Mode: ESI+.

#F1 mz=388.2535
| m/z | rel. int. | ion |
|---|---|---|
| 133.0856 | 999 | C6H13O3+ |
| 177.1116 | 283 | C8H17O4+ |
| 221.1376 | 42 |  |
| 283.1743 | 35 |  |
| 327.2007 | 45 | C14H31O8+ |
| 371.2270 | 183 | C16H35O9+ |
-> [M+NH4]+ of C16H34O9; probably Octaethylene glycol, OCCOCCOCCOCCOCCOCCOCCOCCO or a near isomer. (p = 0.88). Observed at 3.0 min.
Structure candidates for C16H34O9 [M+NH4]+, most likely first: Octaethylene glycol, OCCOCCOCCOCCOCCOCCOCCOCCO: 0.46 | none of these: 0.54

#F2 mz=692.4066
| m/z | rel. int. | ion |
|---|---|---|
| 95.0491 | 54 | C6H7O+ |
| 99.0440 | 414 | C5H7O2+ |
| 111.0439 | 302 | C6H7O2+ |
| 113.0596 | 60 | C6H9O2+ |
| 117.0908 | 43 | C6H13O2+ |
| 125.0595 | 137 | C7H9O2+ |
| 129.0544 | 101 | C6H9O3+ |
| 131.0700 | 119 | C6H11O3+ |
| 133.0857 | 999 | C6H13O3+ |
| 137.0594 | 78 | C8H9O2+ |
| 155.0699 | 293 | C8H11O3+ |
| 173.0805 | 103 | C8H13O4+ |
| 175.0961 | 47 | C8H15O4+ |
| 177.1116 | 145 | C8H17O4+ |
| 199.0958 | 56 | C10H15O4+ |
| 243.1220 | 31 |  |
| 287.1490 | 31 |  |
-> Best ion formula, uncertain: C30H62NO16+. (p = 0.52). Observed at 3.0 min.

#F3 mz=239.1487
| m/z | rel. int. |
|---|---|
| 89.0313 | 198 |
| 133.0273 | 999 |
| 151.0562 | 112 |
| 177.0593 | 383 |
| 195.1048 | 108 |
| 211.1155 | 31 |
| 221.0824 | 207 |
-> The ion is C10H23O6+. This scan alone may not settle the call. Much of the strong signal is not assigned to this ion. Observed at 2.9 min.

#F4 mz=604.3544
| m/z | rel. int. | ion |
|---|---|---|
| 95.0491 | 32 |  |
| 99.0440 | 296 | C5H7O2+ |
| 111.0439 | 221 | C6H7O2+ |
| 113.0596 | 43 | C6H9O2+ |
| 117.0908 | 31 |  |
| 125.0595 | 111 | C7H9O2+ |
| 129.0544 | 71 | C6H9O3+ |
| 131.0700 | 110 | C6H11O3+ |
| 133.0856 | 999 | C6H13O3+ |
| 137.0594 | 56 | C8H9O2+ |
| 151.0961 | 56 | C6H15O4+ |
| 155.0699 | 324 | C8H11O3+ |
| 173.0805 | 124 | C8H13O4+ |
| 175.0961 | 66 | C8H15O4+ |
| 177.1116 | 226 | C8H17O4+ |
| 195.1222 | 59 | C8H19O5+ |
| 199.0957 | 87 | C10H15O4+ |
| 217.1065 | 52 | C10H17O5+ |
| 239.1481 | 41 | C10H23O6+ |
| 243.1221 | 63 | C12H19O5+ |
| 261.1326 | 82 | C12H21O6+ |
| 287.1483 | 65 | C14H23O6+ |
| 305.1587 | 73 | C14H25O7+ |
| 331.1747 | 30 |  |
| 349.1851 | 30 |  |
| 587.3254 | 59 | C26H51O14+ |
-> Ion C26H54NO14+, likely [M+NH4]+ of C26H50O14; structure open. (p = 0.78). Observed at 2.9 min.

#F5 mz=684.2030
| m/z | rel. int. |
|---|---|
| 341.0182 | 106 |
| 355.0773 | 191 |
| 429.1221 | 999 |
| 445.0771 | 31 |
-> Likely siloxane background ion. This scan alone may not settle the call. (p = 0.93). Observed at 3.6 min.

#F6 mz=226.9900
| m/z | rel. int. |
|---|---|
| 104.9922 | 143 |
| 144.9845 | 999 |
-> Probably not a sample metabolite as such: salt cluster ion, C4H7O5Na4+. (p = 0.97). Observed at 3.3 min.

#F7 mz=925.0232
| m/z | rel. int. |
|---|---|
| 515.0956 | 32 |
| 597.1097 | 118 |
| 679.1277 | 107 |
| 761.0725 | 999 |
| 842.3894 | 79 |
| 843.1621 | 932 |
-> Probably not a sample metabolite as such: salt cluster ion, C22H33O22Na12+. This scan alone may not settle the call. (p = 0.84). Observed at 3.2 min.

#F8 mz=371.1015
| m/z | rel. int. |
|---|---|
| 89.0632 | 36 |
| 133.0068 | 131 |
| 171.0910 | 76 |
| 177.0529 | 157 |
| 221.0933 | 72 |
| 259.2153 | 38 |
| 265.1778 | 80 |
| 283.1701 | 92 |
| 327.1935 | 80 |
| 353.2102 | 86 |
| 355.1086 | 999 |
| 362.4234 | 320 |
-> Likely siloxane background ion. This scan alone may not settle the call. (p = 0.93). Observed at 3.7 min.

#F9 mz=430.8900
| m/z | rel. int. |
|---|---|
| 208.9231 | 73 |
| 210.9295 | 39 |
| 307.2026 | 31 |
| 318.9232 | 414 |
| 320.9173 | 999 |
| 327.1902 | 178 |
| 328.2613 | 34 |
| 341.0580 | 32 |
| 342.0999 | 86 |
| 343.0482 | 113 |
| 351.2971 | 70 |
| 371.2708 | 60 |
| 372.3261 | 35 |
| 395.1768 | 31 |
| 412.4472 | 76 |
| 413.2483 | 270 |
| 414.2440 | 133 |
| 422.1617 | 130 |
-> Likely inorganic or metal-containing ion. This scan alone may not settle the call. (p = 0.74). Observed at 3.7 min.

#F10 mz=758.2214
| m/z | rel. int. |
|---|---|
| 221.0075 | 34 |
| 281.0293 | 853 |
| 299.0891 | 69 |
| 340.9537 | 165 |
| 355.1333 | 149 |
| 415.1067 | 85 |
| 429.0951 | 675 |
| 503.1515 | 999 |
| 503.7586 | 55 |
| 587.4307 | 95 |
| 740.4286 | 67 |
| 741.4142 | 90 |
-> Likely siloxane background ion. This scan alone may not settle the call. (p = 0.93). Observed at 3.7 min.

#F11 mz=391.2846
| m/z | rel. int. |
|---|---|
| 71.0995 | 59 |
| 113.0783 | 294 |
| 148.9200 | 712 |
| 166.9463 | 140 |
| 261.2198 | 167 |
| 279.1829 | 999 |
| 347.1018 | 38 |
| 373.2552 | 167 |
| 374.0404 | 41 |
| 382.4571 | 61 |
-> Best ion formula, uncertain: C24H39O4+. This scan alone may not settle the call. Much of the strong signal is not assigned to this ion. Observed at 3.5 min.

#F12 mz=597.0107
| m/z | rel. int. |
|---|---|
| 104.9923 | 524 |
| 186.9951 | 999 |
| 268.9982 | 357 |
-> Probably not a sample metabolite as such: salt cluster ion, C14H21O14Na8+. (p = 0.94). Observed at 3.2 min.

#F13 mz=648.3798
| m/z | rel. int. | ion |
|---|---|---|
| 95.0490 | 33 |  |
| 99.0439 | 297 | C5H7O2+ |
| 111.0438 | 220 | C6H7O2+ |
| 113.0595 | 46 | C6H9O2+ |
| 117.0906 | 33 |  |
| 125.0594 | 95 | C7H9O2+ |
| 129.0543 | 72 | C6H9O3+ |
| 131.0699 | 109 | C6H11O3+ |
| 133.0856 | 999 | C6H13O3+ |
| 137.0593 | 57 | C8H9O2+ |
| 151.0960 | 41 | C6H15O4+ |
| 155.0698 | 300 | C8H11O3+ |
| 173.0803 | 109 | C8H13O4+ |
| 175.0959 | 65 | C8H15O4+ |
| 177.1115 | 216 | C8H17O4+ |
| 195.1220 | 38 |  |
| 199.0958 | 65 | C10H15O4+ |
| 217.1065 | 44 | C10H17O5+ |
| 239.1480 | 34 |  |
| 243.1217 | 49 | C12H19O5+ |
| 261.1325 | 51 | C12H21O6+ |
| 287.1480 | 56 | C14H23O6+ |
| 305.1584 | 50 | C14H25O7+ |
-> Ion C28H58NO15+, likely [M+NH4]+ of C28H54O15; structure open. (p = 0.78). Observed at 3.0 min.

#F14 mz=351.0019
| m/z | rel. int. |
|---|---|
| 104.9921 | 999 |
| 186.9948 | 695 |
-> Probably not a sample metabolite as such: salt cluster ion, C8H12O8Na5+. (p = 0.97). Observed at 3.2 min.

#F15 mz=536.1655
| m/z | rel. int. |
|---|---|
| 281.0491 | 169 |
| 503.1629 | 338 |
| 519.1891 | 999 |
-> Likely siloxane background ion. This scan alone may not settle the call. (p = 0.93). Observed at 3.4 min.

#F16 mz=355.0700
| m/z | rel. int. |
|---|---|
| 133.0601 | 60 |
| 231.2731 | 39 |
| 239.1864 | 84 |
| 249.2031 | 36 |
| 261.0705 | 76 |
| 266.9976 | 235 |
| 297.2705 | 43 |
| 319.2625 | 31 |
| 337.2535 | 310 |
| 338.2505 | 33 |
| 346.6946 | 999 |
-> Likely siloxane background ion. This scan alone may not settle the call. (p = 0.93). Observed at 3.7 min.

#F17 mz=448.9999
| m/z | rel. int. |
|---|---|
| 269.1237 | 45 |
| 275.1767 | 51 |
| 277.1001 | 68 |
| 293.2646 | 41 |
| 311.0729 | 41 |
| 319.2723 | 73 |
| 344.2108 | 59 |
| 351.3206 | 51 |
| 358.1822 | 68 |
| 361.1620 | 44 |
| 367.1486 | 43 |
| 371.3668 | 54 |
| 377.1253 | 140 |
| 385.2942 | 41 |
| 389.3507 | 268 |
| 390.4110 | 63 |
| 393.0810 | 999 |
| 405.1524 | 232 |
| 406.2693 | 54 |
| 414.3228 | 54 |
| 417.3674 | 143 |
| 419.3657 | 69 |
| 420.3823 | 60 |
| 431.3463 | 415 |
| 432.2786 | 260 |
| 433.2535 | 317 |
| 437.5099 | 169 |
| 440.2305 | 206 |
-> Likely inorganic or metal-containing ion. This scan alone may not settle the call. (p = 0.66). Observed at 3.3 min.

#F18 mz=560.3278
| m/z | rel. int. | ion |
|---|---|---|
| 95.0492 | 38 |  |
| 99.0440 | 348 | C5H7O2+ |
| 111.0439 | 256 | C6H7O2+ |
| 113.0595 | 40 |  |
| 125.0596 | 116 | C7H9O2+ |
| 129.0544 | 86 | C6H9O3+ |
| 131.0701 | 110 | C6H11O3+ |
| 133.0857 | 999 | C6H13O3+ |
| 137.0594 | 68 | C8H9O2+ |
| 151.0962 | 69 | C6H15O4+ |
| 155.0700 | 357 | C8H11O3+ |
| 173.0806 | 124 | C8H13O4+ |
| 175.0960 | 75 | C8H15O4+ |
| 177.1117 | 214 | C8H17O4+ |
| 195.1223 | 67 | C8H19O5+ |
| 199.0960 | 89 | C10H15O4+ |
| 217.1065 | 60 | C10H17O5+ |
| 239.1485 | 39 |  |
| 243.1221 | 71 | C12H19O5+ |
| 261.1327 | 109 | C12H21O6+ |
| 287.1484 | 70 | C14H23O6+ |
| 305.1588 | 98 | C14H25O7+ |
| 349.1847 | 36 |  |
| 543.2999 | 107 | C24H47O13+ |
-> Ion C24H50NO13+, likely [M+NH4]+ of C24H46O13; structure open. (p = 0.81). Observed at 3.1 min.

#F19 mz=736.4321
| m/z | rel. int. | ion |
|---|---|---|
| 95.0491 | 33 |  |
| 99.0440 | 250 | C5H7O2+ |
| 111.0439 | 197 | C6H7O2+ |
| 113.0595 | 38 |  |
| 117.0908 | 42 | C6H13O2+ |
| 125.0595 | 87 | C7H9O2+ |
| 129.0544 | 70 | C6H9O3+ |
| 131.0700 | 108 | C6H11O3+ |
| 133.0856 | 999 | C6H13O3+ |
| 137.0593 | 58 | C8H9O2+ |
| 155.0699 | 258 | C8H11O3+ |
| 173.0804 | 87 | C8H13O4+ |
| 175.0959 | 49 | C8H15O4+ |
| 177.1116 | 215 | C8H17O4+ |
| 195.1224 | 31 |  |
| 199.0959 | 64 | C10H15O4+ |
| 217.1066 | 36 |  |
| 243.1225 | 47 | C12H19O5+ |
| 287.1481 | 50 | C14H23O6+ |
-> Best ion formula, uncertain: C32H66NO17+. (p = 0.57). Observed at 3.1 min.

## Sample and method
Sample origin: Homo sapiens
MS platform: LTQ Orbitrap Velos
Preparation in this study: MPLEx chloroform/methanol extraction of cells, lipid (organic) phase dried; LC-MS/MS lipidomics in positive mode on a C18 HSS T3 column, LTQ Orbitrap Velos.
Sample: material: primary lung fibroblasts; treatment: icMERS-CoV infection; time: 12 h; method: lipidomics LC-MS/MS, HSST3 column, positive mode
Data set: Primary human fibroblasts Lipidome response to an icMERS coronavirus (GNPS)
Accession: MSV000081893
